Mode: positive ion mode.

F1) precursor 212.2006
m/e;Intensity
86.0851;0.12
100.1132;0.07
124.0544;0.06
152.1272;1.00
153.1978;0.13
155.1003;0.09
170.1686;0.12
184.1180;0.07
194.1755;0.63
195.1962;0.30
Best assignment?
Ion formula probably C13H26NO+. Much of the strong signal is not assigned to this ion. Elutes at 64.0 min.

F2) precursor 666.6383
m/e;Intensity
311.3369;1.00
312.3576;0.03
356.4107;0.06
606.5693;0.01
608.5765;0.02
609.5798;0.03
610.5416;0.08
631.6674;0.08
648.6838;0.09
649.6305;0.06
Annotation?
Ion formula probably C42H84NO4+. Much of the strong signal is not assigned to this ion. Elutes at 64.1 min.

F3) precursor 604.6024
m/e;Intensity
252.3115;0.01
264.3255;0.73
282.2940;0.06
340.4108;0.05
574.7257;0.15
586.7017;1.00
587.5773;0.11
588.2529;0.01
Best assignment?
Ion formula C40H78NO2+; adduct and structure open. A better scan would help confirm this. Much of the strong signal is not assigned to this ion. Elutes at 63.8 min.

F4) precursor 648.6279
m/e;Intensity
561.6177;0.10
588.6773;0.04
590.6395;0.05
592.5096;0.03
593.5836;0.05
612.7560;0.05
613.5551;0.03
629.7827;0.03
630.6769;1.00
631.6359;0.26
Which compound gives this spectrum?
Ion formula probably C42H82NO3+. Much of the strong signal is not assigned to this ion. Elutes at 63.7 min.

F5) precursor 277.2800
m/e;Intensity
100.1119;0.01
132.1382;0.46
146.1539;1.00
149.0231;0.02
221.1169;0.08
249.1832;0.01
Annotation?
Formula: undetermined. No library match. Elutes at 65.0 min.

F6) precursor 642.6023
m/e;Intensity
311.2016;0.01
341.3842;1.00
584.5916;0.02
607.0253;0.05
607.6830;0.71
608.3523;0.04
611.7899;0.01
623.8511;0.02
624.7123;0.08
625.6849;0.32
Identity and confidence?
Ion formula C39H80NO5+; adduct and structure open. Much of the strong signal is not assigned to this ion. Elutes at 65.1 min.

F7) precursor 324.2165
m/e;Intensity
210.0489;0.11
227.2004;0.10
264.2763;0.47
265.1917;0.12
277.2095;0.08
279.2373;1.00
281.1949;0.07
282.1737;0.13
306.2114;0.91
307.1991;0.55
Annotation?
Ion formula probably C18H30NO4+. Elutes at 64.2 min.

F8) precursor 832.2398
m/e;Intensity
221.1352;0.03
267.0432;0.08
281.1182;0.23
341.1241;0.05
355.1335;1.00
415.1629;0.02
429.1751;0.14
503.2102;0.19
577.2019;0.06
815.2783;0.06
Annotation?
Reads as siloxane background ion. A better scan would help confirm this. Elutes at 65.0 min.

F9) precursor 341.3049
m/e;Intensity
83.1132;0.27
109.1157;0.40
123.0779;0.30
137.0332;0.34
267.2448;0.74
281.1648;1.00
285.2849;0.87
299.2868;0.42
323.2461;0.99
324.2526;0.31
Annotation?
Ion formula C21H41O3+; adduct and structure open. A better scan would help confirm this. Elutes at 63.4 min.

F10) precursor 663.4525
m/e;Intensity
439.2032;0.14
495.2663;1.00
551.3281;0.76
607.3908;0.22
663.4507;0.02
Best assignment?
Likely Tris(2,4-di-tert-butylphenyl)phosphate, CC(C)(C)c1ccc(OP(=O)(Oc2ccc(C(C)(C)C)cc2C(C)(C)C)Oc2ccc(C(C)(C)C)cc2C(C)(C)C)c(C(C)(C)C)c1 (C42H63O4P, [M+H]+). Elutes at 64.7 min.
Peak formulas, by exact mass: 663.4507: C42H64O4P+ (precursor) | 607.3908: C38H56O4P+ (C4H8 lost) | 551.3281: C34H48O4P+ | 495.2663: C30H40O4P+ | 439.2032: C26H32O4P+
Chance of each structure for C42H63O4P [M+H]+: Tris(2,4-di-tert-butylphenyl)phosphate, CC(C)(C)c1ccc(OP(=O)(Oc2ccc(C(C)(C)C)cc2C(C)(C)C)Oc2ccc(C(C)(C)C)cc2C(C)(C)C)c(C(C)(C)C)c1, p=0.80 | tris(3,5-ditert-butylphenyl) phosphate, CC(C)(C)c1cc(OP(=O)(Oc2cc(C(C)(C)C)cc(C(C)(C)C)c2)Oc2cc(C(C)(C)C)cc(C(C)(C)C)c2)cc(C(C)(C)C)c1, p=0.04 | not listed, p=0.16

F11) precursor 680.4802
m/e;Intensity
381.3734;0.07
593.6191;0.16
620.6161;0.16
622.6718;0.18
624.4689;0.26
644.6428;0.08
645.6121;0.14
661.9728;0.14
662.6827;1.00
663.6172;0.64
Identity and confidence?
Ion formula probably C42H67NO4P+. Another ion of the same compound would help confirm this. Elutes at 64.8 min.

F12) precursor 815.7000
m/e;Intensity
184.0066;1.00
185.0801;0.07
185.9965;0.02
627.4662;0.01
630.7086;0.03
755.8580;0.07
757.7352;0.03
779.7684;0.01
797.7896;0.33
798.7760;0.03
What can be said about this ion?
Ion formula probably C51H92NO6+. The selected precursor is its M+1 isotope peak. Elutes at 63.4 min.

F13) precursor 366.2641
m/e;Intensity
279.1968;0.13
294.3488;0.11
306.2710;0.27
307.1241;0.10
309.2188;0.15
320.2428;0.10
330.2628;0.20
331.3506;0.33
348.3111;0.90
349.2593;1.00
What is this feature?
Ion formula probably C21H36NO4+. Elutes at 64.9 min.

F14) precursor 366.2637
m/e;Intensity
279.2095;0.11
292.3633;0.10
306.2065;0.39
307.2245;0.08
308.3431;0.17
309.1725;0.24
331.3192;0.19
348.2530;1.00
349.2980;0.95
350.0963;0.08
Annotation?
Ion formula probably C21H36NO4+. Elutes at 63.8 min.

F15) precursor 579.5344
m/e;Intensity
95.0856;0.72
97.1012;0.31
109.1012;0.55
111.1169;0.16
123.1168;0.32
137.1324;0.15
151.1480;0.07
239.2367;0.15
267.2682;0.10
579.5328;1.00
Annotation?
Ion formula probably C37H71O4+. Elutes at 64.2 min.
Peak formulas, by exact mass: 579.5328: C37H71O4+ (precursor) | 267.2682: C18H35O+ | 239.2367: C16H31O+ | 151.1480: C11H19+ | 137.1324: C10H17+ | 123.1168: C9H15+ | 111.1169: C8H15+ | 109.1012: C8H13+ | 97.1012: C7H13+ | 95.0856: C7H11+

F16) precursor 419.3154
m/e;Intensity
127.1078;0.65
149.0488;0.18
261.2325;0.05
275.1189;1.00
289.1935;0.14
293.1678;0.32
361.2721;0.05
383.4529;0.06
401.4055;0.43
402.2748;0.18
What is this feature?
Ion formula probably C26H43O4+. Much of the strong signal is not assigned to this ion. Elutes at 64.9 min.

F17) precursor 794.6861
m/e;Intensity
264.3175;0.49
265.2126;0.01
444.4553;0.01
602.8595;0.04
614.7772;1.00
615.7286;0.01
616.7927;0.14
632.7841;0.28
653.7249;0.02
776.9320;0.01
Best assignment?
Ion formula C48H92NO7+; adduct and structure open. A better scan would help confirm this. Much of the strong signal is not assigned to this ion. Elutes at 63.4 min.

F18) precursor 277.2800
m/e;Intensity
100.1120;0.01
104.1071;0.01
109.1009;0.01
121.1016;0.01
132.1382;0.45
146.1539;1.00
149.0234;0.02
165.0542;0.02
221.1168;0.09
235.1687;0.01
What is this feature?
Formula: undetermined. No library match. Elutes at 64.0 min.

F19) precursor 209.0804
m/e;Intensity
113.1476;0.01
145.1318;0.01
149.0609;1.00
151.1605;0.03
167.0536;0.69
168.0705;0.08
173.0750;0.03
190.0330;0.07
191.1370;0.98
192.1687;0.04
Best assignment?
Ion formula probably C11H13O4+. Much of the strong signal is not assigned to this ion. Elutes at 63.7 min.

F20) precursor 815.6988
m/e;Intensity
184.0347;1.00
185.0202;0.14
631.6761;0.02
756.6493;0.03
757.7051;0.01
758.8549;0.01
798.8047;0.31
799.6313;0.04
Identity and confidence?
Ion formula probably C47H96N2O6P+. A better scan would help confirm this. Much of the strong signal is not assigned to this ion. Elutes at 64.5 min.

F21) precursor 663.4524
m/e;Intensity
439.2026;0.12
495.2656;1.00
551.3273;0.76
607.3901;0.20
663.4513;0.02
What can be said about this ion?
Likely Tris(2,4-di-tert-butylphenyl)phosphate, CC(C)(C)c1ccc(OP(=O)(Oc2ccc(C(C)(C)C)cc2C(C)(C)C)Oc2ccc(C(C)(C)C)cc2C(C)(C)C)c(C(C)(C)C)c1 (C42H63O4P, [M+H]+). Elutes at 63.6 min.
Peak formulas, by exact mass: 663.4513: C42H64O4P+ (precursor) | 607.3901: C38H56O4P+ (C4H8 lost) | 551.3273: C34H48O4P+ | 495.2656: C30H40O4P+ | 439.2026: C26H32O4P+
Chance of each structure for C42H63O4P [M+H]+: Tris(2,4-di-tert-butylphenyl)phosphate, CC(C)(C)c1ccc(OP(=O)(Oc2ccc(C(C)(C)C)cc2C(C)(C)C)Oc2ccc(C(C)(C)C)cc2C(C)(C)C)c(C(C)(C)C)c1, p=0.80 | tris(3,5-ditert-butylphenyl) phosphate, CC(C)(C)c1cc(OP(=O)(Oc2cc(C(C)(C)C)cc(C(C)(C)C)c2)Oc2cc(C(C)(C)C)cc(C(C)(C)C)c2)cc(C(C)(C)C)c1, p=0.04 | not listed, p=0.16

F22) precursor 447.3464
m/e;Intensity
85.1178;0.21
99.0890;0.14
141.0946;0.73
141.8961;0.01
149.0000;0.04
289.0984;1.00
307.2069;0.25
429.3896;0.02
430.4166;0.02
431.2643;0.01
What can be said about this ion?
Ion formula probably C28H47O4+. Much of the strong signal is not assigned to this ion. Elutes at 64.0 min.

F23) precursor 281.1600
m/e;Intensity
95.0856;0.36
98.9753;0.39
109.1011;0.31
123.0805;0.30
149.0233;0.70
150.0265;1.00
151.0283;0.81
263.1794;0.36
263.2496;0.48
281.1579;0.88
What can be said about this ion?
Formula: undetermined. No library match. Elutes at 64.7 min.

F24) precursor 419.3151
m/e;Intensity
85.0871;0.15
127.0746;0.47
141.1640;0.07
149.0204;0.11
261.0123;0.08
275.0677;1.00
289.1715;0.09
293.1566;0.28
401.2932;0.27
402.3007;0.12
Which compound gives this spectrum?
Ion formula probably C26H43O4+. Much of the strong signal is not assigned to this ion. Elutes at 64.0 min.

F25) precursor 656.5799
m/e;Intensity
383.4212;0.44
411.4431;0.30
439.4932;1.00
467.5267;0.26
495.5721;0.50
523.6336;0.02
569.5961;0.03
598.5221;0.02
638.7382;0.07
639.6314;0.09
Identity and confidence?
Ion formula C39H78NO6+; adduct and structure open. A better scan would help confirm this. Elutes at 64.4 min.

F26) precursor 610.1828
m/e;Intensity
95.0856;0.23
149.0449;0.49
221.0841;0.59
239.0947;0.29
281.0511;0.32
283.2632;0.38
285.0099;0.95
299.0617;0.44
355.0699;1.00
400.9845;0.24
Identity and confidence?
Small ions: 95.0856 C7H11+. Formula: undetermined. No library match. Elutes at 65.0 min.

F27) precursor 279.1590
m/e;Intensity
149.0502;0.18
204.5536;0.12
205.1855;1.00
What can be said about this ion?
Ion formula probably C16H23O4+. Much of the strong signal is not assigned to this ion. Elutes at 64.8 min.

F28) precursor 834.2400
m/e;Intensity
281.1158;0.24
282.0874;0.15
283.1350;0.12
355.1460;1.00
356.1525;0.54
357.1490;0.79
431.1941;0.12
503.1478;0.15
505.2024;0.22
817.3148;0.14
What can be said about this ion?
Reads as siloxane background ion. A better scan would help confirm this. Elutes at 65.1 min.

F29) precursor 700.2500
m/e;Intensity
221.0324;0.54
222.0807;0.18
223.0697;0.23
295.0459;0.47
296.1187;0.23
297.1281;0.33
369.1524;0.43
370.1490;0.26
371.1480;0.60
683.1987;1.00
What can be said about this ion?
Reads as siloxane background ion. A better scan would help confirm this. Elutes at 63.6 min.

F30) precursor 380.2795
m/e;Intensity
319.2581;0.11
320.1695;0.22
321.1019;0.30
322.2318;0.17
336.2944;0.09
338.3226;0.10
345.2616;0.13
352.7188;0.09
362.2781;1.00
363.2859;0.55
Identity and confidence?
Ion formula probably C22H38NO4+. A better scan would help confirm this. Much of the strong signal is not assigned to this ion. Elutes at 64.7 min.

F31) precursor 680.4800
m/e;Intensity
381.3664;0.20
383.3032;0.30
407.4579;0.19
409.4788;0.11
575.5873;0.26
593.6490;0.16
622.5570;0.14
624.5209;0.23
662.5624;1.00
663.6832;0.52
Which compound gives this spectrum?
Ion formula probably C42H67NO4P+. Another ion of the same compound would help confirm this. Elutes at 63.7 min.

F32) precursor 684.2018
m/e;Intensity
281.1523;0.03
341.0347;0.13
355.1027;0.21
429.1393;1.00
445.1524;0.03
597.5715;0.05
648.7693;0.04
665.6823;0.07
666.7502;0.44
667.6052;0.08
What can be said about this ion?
Reads as siloxane background ion. A better scan would help confirm this. Elutes at 64.3 min.

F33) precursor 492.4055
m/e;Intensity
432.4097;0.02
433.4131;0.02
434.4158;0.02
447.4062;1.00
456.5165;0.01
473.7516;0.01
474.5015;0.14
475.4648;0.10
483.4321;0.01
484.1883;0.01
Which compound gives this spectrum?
Formula candidates: C30H54NO4+ (39% of fragment height). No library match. Elutes at 64.9 min.

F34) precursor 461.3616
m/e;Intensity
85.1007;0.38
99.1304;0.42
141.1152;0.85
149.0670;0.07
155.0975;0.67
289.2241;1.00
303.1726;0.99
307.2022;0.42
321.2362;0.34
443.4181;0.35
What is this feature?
Ion formula C29H49O4+; adduct and structure open. A better scan would help confirm this. Much of the strong signal is not assigned to this ion. Elutes at 64.0 min.

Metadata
Sample origin: Mus musculus; MERS coronavirus
MS platform: LTQ Orbitrap Velos
Time: day 7
Dose: 5x10^4 pfu
Method: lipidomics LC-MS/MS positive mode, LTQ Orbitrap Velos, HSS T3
Strain: C57BL/6J-hDPP4
Treatment: icMERS-CoV MA1 infection, 5x10^4 pfu
Material: lung
Project: Mouse lung lipidome response to an icMERS coronavirus MM001
